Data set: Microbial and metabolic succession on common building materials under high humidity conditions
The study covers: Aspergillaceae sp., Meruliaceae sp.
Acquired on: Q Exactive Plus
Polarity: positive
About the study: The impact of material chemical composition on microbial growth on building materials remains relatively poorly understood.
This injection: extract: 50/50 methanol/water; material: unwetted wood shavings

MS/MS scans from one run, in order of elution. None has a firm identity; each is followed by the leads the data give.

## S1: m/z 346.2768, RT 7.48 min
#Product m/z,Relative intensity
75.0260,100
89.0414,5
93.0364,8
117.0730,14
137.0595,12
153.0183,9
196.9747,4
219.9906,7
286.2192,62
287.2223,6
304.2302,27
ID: Precursor loses C3H6 to 304.2302. Fragments with one fitting formula: 137.0595 C8H9O2+. Formula candidates: C19H40NO2S+ 0.20. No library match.

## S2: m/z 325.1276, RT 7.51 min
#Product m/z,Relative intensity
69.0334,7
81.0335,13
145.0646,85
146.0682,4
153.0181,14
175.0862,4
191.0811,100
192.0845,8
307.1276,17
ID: Precursor loses C6H12O6 to 145.0646. Fragments with one fitting formula: 81.0335 C5H5O+, 69.0334 C4H5O+. Formula: undetermined. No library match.

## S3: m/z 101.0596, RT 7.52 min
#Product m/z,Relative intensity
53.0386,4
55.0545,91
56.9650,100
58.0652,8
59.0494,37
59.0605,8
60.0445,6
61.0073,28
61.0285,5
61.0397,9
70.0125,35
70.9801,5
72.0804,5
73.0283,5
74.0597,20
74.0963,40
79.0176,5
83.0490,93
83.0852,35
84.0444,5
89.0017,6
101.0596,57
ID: Likely formula C5H8O2 ([M+H]+, ion C5H9O2+).

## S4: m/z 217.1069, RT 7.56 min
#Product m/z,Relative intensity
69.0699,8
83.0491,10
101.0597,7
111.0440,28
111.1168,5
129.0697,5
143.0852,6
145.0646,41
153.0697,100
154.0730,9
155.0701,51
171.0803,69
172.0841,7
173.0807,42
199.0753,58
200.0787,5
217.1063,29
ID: Ion formula probably C10H17O5+. The call may need more than this one scan. Some main peaks are unassigned, so the spectrum may be mixed.

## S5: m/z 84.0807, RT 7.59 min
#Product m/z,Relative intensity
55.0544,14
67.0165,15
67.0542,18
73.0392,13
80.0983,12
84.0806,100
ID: The ion is C5H10N+.

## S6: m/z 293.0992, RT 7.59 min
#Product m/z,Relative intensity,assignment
75.0261,3,
80.8738,3,
101.0595,5,C5H9O2+
105.0184,3,
108.9371,4,
115.0391,23,C5H7O3+
129.0184,16,C5H5O4+
134.9150,4,
153.0179,7,C7H5O4+
157.0495,100,C7H9O4+
222.9921,6,
228.0661,5,
246.0774,4,
266.0841,4,
274.1310,4,
293.0988,39,C13H18NaO6+ (precursor)
ID: Ion formula probably C13H18NaO6+. This ion alone may not settle the call.

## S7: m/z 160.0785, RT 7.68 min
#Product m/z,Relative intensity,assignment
74.0419,12,
75.0260,66,C3H7S+ (C4H7NO lost)
89.0416,3,
92.0525,55,C3H10NS+ (C4H4O lost)
93.0365,6,C3H9OS+ (C4H5N lost)
95.0853,5,C7H11+ (H3NOS lost)
97.9689,3,
105.0334,3,
105.0698,5,
113.9636,16,
115.0540,3,
117.0696,8,
118.0317,100,C4H8NOS+ (C3H6 lost)
119.0313,3,
119.0854,28,
133.0646,31,
136.0423,21,
160.0786,5,C7H14NOS+ (precursor)
ID: Ion formula probably C7H14NOS+.

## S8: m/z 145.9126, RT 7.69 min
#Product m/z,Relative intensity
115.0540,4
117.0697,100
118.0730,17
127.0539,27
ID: Formula: undetermined. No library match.

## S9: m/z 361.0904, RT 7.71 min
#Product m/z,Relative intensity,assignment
75.0259,5,
105.0335,4,
117.0698,17,C9H9+
137.0590,4,
145.0646,41,C10H9O+
153.0182,4,
161.0598,10,C10H9O2+
163.0388,10,C9H7O3+
163.0753,11,C10H11O2+
167.0701,100,C9H11O3+
168.0741,3,
179.0338,51,C9H7O4+
181.0498,3,
181.0862,3,
189.0909,3,
199.0601,4,C9H11O5+
207.0285,84,C10H7O5+
208.0339,4,
283.0598,13,C16H11O5+ (C2H6O3 lost)
311.0539,33,C17H11O6+ (CH6O2 lost)
343.0808,12,C18H15O7+ (H2O lost)
ID: Likely formula C18H16O8 ([M+H]+, ion C18H17O8+).

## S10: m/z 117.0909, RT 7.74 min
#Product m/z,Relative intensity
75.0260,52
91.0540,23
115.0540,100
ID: Likely formula C6H12O2 ([M+H]+, ion C6H13O2+).

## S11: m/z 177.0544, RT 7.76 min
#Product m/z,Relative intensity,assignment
75.0260,13,
118.0316,19,
136.0420,3,
145.0280,5,C9H5O2+ (CH4O lost)
149.0230,100,C8H5O3+ (C2H4 lost)
150.0264,5,
177.0543,7,C10H9O3+ (precursor)
ID: [M+H-H2O]+ of C10H10O4; probably Monoethyl phthalate, CCOC(=O)c1ccccc1C(=O)O or a near isomer.
Ranked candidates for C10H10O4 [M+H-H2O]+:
  Monoethyl phthalate, CCOC(=O)c1ccccc1C(=O)O, p=19%
  none of these, p=81%

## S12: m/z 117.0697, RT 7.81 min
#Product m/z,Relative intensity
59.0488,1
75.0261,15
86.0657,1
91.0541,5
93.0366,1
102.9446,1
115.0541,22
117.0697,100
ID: The ion is C9H9+.

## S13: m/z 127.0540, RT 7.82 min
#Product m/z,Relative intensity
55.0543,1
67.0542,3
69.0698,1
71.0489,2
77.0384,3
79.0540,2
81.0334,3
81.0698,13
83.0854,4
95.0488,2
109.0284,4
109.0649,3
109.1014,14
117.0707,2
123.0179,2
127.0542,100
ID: Formula: undetermined. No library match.

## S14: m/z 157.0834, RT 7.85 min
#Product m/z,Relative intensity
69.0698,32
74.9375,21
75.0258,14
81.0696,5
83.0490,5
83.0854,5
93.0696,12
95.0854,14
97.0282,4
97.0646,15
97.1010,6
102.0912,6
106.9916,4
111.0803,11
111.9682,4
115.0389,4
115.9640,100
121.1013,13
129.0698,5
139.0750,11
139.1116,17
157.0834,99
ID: The ion is C6H14NaO3+. This ion alone may not settle the call. Some main peaks are unassigned, so the spectrum may be mixed.

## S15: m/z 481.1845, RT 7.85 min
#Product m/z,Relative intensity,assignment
137.0596,100,C8H9O2+
138.0629,4,
153.0181,4,
161.0595,4,
167.0702,3,
221.0599,4,
253.0853,3,
265.0856,18,C17H13O3+
271.0959,5,C16H15O4+
285.1116,11,C17H17O4+
297.1118,23,C18H17O4+
315.1222,4,
ID: Ion formula probably C27H29O8+.
